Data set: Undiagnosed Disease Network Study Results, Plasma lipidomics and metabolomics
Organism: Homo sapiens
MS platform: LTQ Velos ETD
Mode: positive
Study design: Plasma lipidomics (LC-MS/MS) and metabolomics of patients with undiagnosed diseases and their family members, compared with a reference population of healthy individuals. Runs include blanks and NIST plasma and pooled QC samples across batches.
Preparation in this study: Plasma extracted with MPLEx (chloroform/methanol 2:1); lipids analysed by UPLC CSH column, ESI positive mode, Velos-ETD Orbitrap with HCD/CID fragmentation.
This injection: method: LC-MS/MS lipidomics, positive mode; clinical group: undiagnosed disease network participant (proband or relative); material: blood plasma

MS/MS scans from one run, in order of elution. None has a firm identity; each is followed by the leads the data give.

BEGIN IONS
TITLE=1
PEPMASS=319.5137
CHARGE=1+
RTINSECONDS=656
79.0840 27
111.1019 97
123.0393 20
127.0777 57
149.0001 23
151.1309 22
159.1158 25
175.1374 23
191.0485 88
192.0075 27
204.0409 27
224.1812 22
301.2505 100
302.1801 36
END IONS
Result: Unknown.

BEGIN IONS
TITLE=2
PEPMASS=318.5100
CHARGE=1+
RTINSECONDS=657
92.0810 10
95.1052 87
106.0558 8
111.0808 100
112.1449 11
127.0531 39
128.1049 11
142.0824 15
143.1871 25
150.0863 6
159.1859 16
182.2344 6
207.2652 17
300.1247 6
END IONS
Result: Small ions: 111.0808 C7H11O+.

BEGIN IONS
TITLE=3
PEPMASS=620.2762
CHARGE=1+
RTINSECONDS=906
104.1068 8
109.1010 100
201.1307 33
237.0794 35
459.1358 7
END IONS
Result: Small ions: 109.1010 C8H13+, 104.1068 C5H14NO+.
